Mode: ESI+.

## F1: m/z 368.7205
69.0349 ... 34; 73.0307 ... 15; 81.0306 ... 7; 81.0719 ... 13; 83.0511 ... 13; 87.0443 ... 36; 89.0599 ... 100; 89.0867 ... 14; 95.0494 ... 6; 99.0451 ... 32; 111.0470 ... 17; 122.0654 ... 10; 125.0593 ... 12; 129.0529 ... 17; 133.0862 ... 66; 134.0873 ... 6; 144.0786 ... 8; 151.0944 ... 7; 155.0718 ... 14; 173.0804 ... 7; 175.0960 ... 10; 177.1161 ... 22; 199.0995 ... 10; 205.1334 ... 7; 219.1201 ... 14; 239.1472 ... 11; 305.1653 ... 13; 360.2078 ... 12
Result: Small ions: 89.0599 C4H9O2+, 87.0443 C4H7O2+, 69.0349 C4H5O+. Possible markers: 89.0599 (polyethylene glycol unit). Retention 131 s.

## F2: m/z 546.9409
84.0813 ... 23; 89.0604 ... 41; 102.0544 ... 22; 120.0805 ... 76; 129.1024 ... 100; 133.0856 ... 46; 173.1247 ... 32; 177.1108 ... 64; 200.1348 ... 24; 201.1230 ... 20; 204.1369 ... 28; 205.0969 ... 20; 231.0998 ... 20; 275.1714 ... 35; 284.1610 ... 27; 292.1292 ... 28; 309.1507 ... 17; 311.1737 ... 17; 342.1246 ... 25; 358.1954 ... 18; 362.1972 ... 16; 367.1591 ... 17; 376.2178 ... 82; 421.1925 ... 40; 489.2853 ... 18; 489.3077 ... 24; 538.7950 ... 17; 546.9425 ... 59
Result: Small ions: 102.0544 C4H8NO2+, 89.0604 C4H9O2+, 84.0813 C5H10N+. Possible markers: 89.0604 (polyethylene glycol unit), 84.0813 (lysine or pipecolate immonium). Retention 133 s.

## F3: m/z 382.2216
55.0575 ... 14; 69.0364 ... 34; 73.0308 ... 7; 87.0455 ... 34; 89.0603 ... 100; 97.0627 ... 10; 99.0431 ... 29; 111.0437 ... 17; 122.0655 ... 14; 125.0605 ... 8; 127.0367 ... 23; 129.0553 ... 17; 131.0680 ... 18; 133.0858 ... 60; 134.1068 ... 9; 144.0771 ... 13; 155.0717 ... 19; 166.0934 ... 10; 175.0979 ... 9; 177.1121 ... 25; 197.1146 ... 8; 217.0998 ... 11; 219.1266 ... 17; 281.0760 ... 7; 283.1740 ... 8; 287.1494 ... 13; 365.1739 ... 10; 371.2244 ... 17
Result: Small ions: 89.0603 C4H9O2+, 87.0455 C4H7O2+. Possible markers: 89.0603 (polyethylene glycol unit). Retention 135 s.

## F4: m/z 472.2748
87.0441 ... 5 (C4H7O2+); 89.0603 ... 13 (C4H9O2+); 99.0439 ... 6 (C5H7O2+); 111.0440 ... 5 (C6H7O2+); 133.0856 ... 15 (C6H13O3+); 155.0695 ... 9; 173.0800 ... 10; 177.1110 ... 6; 217.1055 ... 7; 261.1339 ... 10; 305.1593 ... 6; 411.2220 ... 5 (C18H35O10+ loss of C2H7NO); 455.2503 ... 100 (C20H39O11+ loss of NH3); 472.2761 ... 24 (C20H42NO11+ (precursor))
Result: Likely formula C20H38O11 ([M+NH4]+, ion C20H42NO11+). Retention 132 s.
Candidates for C20H38O11 [M+NH4]+, with the chance of each: OCCOCCOCCOCCOC=COC=COCCOCCOCCOCCO (in silico) (0.06); OCCOCCOCCOCCOC1COC2C(OCCOCCOCCO)COC12 (in silico) (0.04); not listed (0.90)

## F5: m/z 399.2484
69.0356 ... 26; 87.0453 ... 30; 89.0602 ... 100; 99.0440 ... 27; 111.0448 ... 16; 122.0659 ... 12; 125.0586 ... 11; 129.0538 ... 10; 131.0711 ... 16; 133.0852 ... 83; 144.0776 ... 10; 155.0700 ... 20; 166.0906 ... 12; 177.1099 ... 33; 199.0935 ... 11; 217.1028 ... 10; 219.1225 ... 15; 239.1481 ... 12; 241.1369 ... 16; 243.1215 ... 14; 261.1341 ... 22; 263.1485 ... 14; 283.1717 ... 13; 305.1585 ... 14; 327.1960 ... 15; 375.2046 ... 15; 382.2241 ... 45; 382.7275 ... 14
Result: Tentative formulas, best first: C20H35N2O6+ (66% of fragment height). If C20H35N2O6+: assigned ions: 382.2241 C20H32NO6+, 283.1717 C19H23O2+, 263.1485 C12H23O6+, 261.1341 C12H21O6+, 239.1481 C10H23O6+, 219.1225 C10H19O5+, 217.1028 C17H13+, 199.0935 C5H15N2O6+, 155.0700 C8H11O3+, 133.0852 C6H13O3+, 131.0711 C6H11O3+, 111.0448 C6H7O2+, 99.0440 C5H7O2+, 89.0602 C4H9O2+, 87.0453 C4H7O2+. Mass differences fit NH3 to 382.2241. Retention 136 s.

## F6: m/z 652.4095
89.0607 ... 12 (C4H9O2+); 133.0863 ... 20 (C6H13O3+); 177.1130 ... 11 (C8H17O4+); 221.1386 ... 4 (C10H21O5+); 591.3607 ... 3 (C26H55O14+ loss of C2H7NO); 635.3878 ... 71 (C28H59O15+ loss of NH3); 652.4136 ... 100 (C28H62NO15+ (precursor))
Result: Tentatively HO-PEG14-OH, OCCOCCOCCOCCOCCOCCOCCOCCOCCOCCOCCOCCOCCOCCO (C28H58O15, [M+NH4]+). Class: Organooxygen compounds. Retention 132 s.
Candidates for C28H58O15 [M+NH4]+, with the chance of each: HO-PEG14-OH, OCCOCCOCCOCCOCCOCCOCCOCCOCCOCCOCCOCCOCCOCCO (0.60); not listed (0.40)

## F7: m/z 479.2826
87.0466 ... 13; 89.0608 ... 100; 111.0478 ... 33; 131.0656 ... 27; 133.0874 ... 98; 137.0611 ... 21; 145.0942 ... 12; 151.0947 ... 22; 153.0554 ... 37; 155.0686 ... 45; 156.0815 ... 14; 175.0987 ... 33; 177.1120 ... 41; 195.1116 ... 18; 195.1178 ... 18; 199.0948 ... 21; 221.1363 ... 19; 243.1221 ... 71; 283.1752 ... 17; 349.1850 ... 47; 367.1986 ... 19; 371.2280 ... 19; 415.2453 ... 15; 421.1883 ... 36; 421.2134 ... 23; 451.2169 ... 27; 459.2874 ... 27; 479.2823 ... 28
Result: Small ions: 156.0815 C11H10N+, 89.0608 C4H9O2+. Possible markers: 89.0608 (polyethylene glycol unit). Retention 129 s.

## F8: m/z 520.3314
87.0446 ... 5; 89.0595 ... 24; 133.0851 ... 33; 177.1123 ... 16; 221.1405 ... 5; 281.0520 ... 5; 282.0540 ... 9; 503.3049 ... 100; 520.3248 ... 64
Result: Small ions: 89.0595 C4H9O2+, 87.0446 C4H7O2+. Possible markers: 89.0595 (polyethylene glycol unit). Retention 137 s.

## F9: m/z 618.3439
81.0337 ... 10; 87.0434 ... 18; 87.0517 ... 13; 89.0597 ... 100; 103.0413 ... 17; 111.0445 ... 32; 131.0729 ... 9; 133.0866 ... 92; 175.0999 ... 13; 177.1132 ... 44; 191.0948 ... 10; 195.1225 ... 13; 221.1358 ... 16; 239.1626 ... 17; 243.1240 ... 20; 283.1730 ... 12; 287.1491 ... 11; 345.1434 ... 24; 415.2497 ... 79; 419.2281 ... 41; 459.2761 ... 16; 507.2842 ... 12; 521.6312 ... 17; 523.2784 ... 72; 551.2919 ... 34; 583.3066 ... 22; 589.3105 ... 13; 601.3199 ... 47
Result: Mass differences fit NH3 to 601.3199. Small ions: 89.0597 C4H9O2+, 87.0434 C4H7O2+. Possible markers: 89.0597 (polyethylene glycol unit). Retention 129 s.

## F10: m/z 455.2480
69.0353 ... 9; 87.0443 ... 11 (C4H7O2+); 89.0609 ... 24 (C4H9O2+); 99.0448 ... 9 (C5H7O2+); 111.0448 ... 9 (C6H7O2+); 125.0613 ... 5 (C7H9O2+); 129.0556 ... 6 (C6H9O3+); 131.0709 ... 5 (C6H11O3+); 133.0864 ... 27 (C6H13O3+); 134.0568 ... 5; 137.0600 ... 5 (C8H9O2+); 151.0947 ... 6; 155.0703 ... 13 (C8H11O3+); 173.0833 ... 11; 177.1119 ... 10 (C8H17O4+); 195.1239 ... 5 (C8H19O5+); 239.1588 ... 6; 243.1218 ... 9 (C12H19O5+); 261.1407 ... 14; 305.1665 ... 10; 349.1856 ... 12 (C16H29O8+); 367.1972 ... 14 (C16H31O9+ loss of C4H8O2); 393.2183 ... 8; 411.2214 ... 11 (C18H35O10+ loss of C2H4O); 412.2557 ... 15; 437.2528 ... 5; 446.7568 ... 8; 455.2465 ... 100 (C20H39O11+ (precursor))
Result: Best ion formula, uncertain: C20H39O11+. Retention 135 s.

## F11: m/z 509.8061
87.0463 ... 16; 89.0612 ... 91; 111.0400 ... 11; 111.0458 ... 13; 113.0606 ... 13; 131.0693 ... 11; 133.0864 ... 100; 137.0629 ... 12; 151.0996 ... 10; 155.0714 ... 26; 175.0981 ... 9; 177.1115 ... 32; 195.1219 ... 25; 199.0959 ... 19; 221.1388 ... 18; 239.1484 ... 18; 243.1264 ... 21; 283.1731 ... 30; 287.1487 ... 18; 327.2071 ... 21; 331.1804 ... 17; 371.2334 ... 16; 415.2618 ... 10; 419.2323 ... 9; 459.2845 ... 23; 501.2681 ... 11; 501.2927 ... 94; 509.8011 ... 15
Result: Small ions: 111.0458 C6H7O2+, 89.0612 C4H9O2+. Possible markers: 89.0612 (polyethylene glycol unit). Retention 133 s.

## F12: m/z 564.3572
89.0611 ... 20 (C4H9O2+ (*CCOCCO)); 133.0860 ... 33 (C6H13O3+ (*CCOCCOCCO)); 177.1118 ... 20 (C8H17O4+ (*CCOCCOCCOCCO)); 221.1359 ... 6; 393.1969 ... 5; 547.3343 ... 100 (C24H51O13+ loss of NH3); 564.3638 ... 91 (C24H54NO13+ (precursor))
Result: [M+NH4]+ of C24H50O13, probably dodecaethylene glycol, OCCOCCOCCOCCOCCOCCOCCOCCOCCOCCOCCOCCO. Class: Organooxygen compounds. Retention 128 s.
Candidates for C24H50O13 [M+NH4]+, with the chance of each: dodecaethylene glycol, OCCOCCOCCOCCOCCOCCOCCOCCOCCOCCOCCOCCO (0.77); not listed (0.23)

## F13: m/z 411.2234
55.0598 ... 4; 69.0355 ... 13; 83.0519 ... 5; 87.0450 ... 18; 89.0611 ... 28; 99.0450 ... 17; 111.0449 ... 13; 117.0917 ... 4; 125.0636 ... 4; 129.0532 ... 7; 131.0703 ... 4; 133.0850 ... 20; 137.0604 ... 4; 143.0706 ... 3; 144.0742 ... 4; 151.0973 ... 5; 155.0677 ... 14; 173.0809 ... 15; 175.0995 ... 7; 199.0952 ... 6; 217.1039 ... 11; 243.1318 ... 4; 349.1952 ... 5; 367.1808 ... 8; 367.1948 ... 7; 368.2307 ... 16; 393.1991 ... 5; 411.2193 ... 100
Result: Small ions: 89.0611 C4H9O2+, 87.0450 C4H7O2+. Possible markers: 89.0611 (polyethylene glycol unit). Retention 130 s.

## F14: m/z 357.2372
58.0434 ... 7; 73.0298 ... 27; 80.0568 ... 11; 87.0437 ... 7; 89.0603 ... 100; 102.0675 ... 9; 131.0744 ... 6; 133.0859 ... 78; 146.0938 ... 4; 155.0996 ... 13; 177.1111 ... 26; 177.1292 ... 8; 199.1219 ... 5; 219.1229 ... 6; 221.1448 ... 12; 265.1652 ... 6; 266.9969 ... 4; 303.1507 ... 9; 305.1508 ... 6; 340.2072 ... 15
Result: Tentative formulas, best first: C18H33N2O5+ (57% of fragment height). If C18H33N2O5+: fragment formulas: 219.1229 C10H19O5+, 177.1292 C12H17O+, 87.0437 C4H7O2+, 73.0298 C3H5O2+. Retention 135 s.

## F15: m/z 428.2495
69.0353 ... 7; 87.0450 ... 8 (C4H7O2+); 89.0614 ... 14 (C4H9O2+); 111.0441 ... 6 (C6H7O2+); 129.0551 ... 5 (C6H9O3+); 133.0856 ... 15 (C6H13O3+); 155.0699 ... 8 (C8H11O3+); 173.0814 ... 10 (C8H13O4+); 177.1117 ... 6 (C8H17O4+); 217.1066 ... 5 (C10H17O5+); 261.1340 ... 6; 305.1635 ... 6; 367.1922 ... 4; 411.2238 ... 100 (C18H35O10+ loss of NH3); 428.2517 ... 7 (C18H38NO10+ (precursor))
Result: Likely formula C18H34O10 ([M+NH4]+, ion C18H38NO10+). Retention 130 s.
Candidates for C18H34O10 [M+NH4]+, with the chance of each: OCCOCCOCCOCCOCCOC1COC2C(OCCO)COC12 (in silico) (0.07); OCCOCCOCCOCCOCCOCCOC1COC2C(O)COC12 (in silico) (0.05); not listed (0.88)

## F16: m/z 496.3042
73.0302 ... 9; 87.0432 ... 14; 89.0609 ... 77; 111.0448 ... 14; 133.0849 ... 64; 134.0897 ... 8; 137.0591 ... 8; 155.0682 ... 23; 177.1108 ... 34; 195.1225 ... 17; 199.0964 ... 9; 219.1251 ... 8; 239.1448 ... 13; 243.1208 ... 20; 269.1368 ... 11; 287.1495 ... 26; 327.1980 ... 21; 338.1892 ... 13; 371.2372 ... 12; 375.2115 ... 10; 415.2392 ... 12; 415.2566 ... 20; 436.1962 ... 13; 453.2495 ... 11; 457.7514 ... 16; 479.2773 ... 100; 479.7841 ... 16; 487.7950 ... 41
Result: Small ions: 89.0609 C4H9O2+, 87.0432 C4H7O2+, 73.0302 C3H5O2+. Possible markers: 89.0609 (polyethylene glycol unit). Retention 127 s.

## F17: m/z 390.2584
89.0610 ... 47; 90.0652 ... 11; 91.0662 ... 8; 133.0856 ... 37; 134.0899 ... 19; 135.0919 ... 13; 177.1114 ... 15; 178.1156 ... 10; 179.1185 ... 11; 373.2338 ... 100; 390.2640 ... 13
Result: Best ion formula, uncertain: C16H38NO9+. The selected precursor is its M+2 isotope peak. Retention 131 s.

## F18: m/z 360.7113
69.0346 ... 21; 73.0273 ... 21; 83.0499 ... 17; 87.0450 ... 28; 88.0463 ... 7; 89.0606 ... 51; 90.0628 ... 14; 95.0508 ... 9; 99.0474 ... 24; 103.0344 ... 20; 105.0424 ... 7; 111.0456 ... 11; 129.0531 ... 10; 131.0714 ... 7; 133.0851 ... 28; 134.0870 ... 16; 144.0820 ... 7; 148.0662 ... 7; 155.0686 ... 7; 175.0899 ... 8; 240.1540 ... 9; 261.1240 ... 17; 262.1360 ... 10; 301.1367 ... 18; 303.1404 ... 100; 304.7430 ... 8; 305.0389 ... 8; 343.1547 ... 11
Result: Small ions: 144.0820 C10H10N+, 111.0456 C6H7O2+, 95.0508 C6H7O+, 89.0606 C4H9O2+, 87.0450 C4H7O2+, 69.0346 C4H5O+. Possible markers: 89.0606 (polyethylene glycol unit). Retention 129 s.

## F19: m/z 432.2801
89.0605 ... 81 (C4H9O2+ (*CCOCCO)); 133.0861 ... 81 (C6H13O3+ (*CCOCCOCCO)); 177.1120 ... 41 (C8H17O4+ (*CCOCCOCCOCCO)); 221.1374 ... 13; 265.1636 ... 6; 309.1901 ... 4; 327.2013 ... 8 (C14H31O8+ (*OCCOCCOCCOCCOCCOCCOCCO)); 371.2272 ... 14 (C16H35O9+ (*OCCOCCOCCOCCOCCOCCOCCOCCO)); 415.2543 ... 100 (C18H39O10+ loss of NH3); 432.2807 ... 29 (C18H42NO10+ (precursor))
Result: [M+NH4]+ of C18H38O10, probably Nonaethylene glycol, OCCOCCOCCOCCOCCOCCOCCOCCOCCO. Class: Organooxygen compounds. Retention 137 s.
Candidates for C18H38O10 [M+NH4]+, with the chance of each: Nonaethylene glycol, OCCOCCOCCOCCOCCOCCOCCOCCOCCO (0.87); not listed (0.13)

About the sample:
Organism or sample type: Homo sapiens
MS platform: Q-Tof Premier
Study design: Serum metabolomics of human samples analysed by LC-MS on a Q-Tof Premier.
This injection: material: serum; method: Q-Tof Premier
Dataset: serum metabolomics
